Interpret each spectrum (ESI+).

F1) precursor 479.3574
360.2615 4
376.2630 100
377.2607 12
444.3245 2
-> Formula candidates: C25H51O8+ (55% of fragment height). Elutes at 12.8 min. Collision energy 30.

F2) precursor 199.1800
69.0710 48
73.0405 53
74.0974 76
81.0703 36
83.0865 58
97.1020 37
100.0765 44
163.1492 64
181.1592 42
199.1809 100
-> Ion C11H23N2O+, likely [M+H]+ of C11H22N2O; structure open. Elutes at 12.8 min. Collision energy 30.
Annotated peaks: 69.0710 = C5H9+ | 73.0405 = C2H5N2O+ | 74.0974 = C4H12N+ | 81.0703 = C6H9+ | 83.0865 = C6H11+ | 97.1020 = C7H13+ | 100.0765 = C5H10NO+ (loss of C6H13N) | 199.1809 = C11H23N2O+ precursor
Possible structures for C11H22N2O [M+H]+ (probability): 3-cyclohexyl-1,1-diethylurea, CCN(CC)C(=O)NC1CCCCC1 (10%) | other (90%)

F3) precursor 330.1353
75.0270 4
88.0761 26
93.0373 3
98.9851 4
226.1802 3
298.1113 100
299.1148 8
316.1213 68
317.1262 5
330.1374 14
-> Formula candidates: C15H24NO5S+ (69% of fragment height). Precursor loses CH4O to 298.1113. Fragments with one fitting formula: 88.0761 C4H10NO+. Elutes at 12.8 min. Collision energy 30.

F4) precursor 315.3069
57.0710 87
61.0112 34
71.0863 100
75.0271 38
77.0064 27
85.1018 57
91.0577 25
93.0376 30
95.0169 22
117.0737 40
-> Fragments with one fitting formula: 85.1018 C6H13+, 71.0863 C5H11+. Elutes at 12.8 min. Collision energy 30.

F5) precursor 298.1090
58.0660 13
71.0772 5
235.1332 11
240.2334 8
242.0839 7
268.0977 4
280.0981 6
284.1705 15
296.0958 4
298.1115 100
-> Not annotated. Elutes at 12.8 min. Collision energy 30.

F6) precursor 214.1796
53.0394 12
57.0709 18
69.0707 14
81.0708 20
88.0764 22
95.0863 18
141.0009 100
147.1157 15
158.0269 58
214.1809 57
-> The ion is C12H24NO2+. Elutes at 12.8 min. Collision energy 30.

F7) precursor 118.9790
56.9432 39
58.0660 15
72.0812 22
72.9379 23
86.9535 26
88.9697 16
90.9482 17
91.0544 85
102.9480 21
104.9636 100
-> Likely inorganic or metal-containing ion. Elutes at 12.8 min. Collision energy 30.

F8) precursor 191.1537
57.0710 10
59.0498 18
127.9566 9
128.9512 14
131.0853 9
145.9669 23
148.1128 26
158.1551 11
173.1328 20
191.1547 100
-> Fragments with one fitting formula: 158.1551 C9H20NO+, 148.1128 C10H14N+. Elutes at 12.8 min. Collision energy 30.

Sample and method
Source: Homo sapiens
Mass spectrometer: Agilent 6545 QTOF
Material: breast cancer cells
Strain: MDA-MB-231
Genotype: KDM2B knockdown (shKDM2B)
Extract: 80% methanol
Sample: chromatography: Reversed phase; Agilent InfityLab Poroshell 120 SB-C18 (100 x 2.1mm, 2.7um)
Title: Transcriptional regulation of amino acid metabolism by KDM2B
